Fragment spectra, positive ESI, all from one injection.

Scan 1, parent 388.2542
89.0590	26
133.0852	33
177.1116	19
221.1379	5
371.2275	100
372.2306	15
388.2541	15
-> Ion formula C16H38NO9+; adduct and structure open. Observed at 135 s.

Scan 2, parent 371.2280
89.0588	96	C4H9O2+
133.0848	100	C6H13O3+
134.0883	4
177.1125	44
221.1377	12	C10H21O5+
239.1485	5	C10H23O6+
265.1653	5
283.1756	7
327.2020	5
371.2278	94	C16H35O9+ (precursor)
-> Ion formula C16H35O9+; adduct and structure open. This scan alone may not settle the call. Observed at 135 s.

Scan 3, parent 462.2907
89.0584	14	C4H9O2+
101.0596	4	C5H9O2+
133.0864	25
145.0866	11
177.1129	14
189.1102	4
207.1224	4	C9H19O5+
445.2632	100	C19H41O11+ (NH3 lost)
446.2683	17
447.2680	4
462.2909	22	C19H44NO11+ (precursor)
-> Ion formula probably C19H44NO11+. This ion alone may not settle the call. Observed at 135 s.

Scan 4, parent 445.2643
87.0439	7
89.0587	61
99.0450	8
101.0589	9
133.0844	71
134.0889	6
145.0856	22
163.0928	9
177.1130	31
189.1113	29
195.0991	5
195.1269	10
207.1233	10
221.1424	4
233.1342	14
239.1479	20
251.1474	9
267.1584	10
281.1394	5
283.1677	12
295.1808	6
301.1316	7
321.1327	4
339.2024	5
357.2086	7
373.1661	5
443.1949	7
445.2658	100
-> Small ions: 145.0856 C7H13O3+, 101.0589 C5H9O2+, 87.0439 C4H7O2+. No confident formula. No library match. Observed at 136 s.

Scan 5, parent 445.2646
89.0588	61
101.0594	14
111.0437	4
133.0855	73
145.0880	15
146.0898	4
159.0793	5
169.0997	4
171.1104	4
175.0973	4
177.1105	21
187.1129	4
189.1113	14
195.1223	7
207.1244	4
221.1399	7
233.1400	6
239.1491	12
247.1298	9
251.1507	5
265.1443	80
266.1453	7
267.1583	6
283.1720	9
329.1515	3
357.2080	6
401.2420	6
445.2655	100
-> Small ions: 159.0793 C11H11O+, 133.0855 C6H13O3+, 101.0594 C5H9O2+. Often a marker: 133.0855 (polyethylene glycol unit); isomers are possible. No confident formula. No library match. Observed at 137 s.

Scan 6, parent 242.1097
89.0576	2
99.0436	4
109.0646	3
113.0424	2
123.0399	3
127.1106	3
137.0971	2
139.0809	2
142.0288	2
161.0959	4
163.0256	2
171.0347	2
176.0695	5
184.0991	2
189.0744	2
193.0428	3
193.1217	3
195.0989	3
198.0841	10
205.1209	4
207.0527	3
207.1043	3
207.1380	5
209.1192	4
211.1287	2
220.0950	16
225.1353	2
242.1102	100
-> Small ions: 99.0436 C5H7O2+. No confident formula. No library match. Observed at 137 s.

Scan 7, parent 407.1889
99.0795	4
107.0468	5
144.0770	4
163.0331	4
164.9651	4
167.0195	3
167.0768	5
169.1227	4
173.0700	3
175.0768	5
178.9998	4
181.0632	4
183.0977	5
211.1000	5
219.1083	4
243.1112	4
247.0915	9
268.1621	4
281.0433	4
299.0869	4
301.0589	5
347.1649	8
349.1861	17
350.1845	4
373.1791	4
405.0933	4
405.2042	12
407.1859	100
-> Ion formula probably C16H32NaO10+. Observed at 137 s.

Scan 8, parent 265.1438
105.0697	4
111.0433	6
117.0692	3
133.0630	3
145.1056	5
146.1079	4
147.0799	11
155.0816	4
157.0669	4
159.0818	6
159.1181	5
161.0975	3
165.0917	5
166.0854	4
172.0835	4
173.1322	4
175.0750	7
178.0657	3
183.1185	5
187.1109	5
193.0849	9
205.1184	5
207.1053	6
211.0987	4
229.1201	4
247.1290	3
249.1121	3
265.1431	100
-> Ion formula C15H21O4+; adduct and structure open. Observed at 138 s.
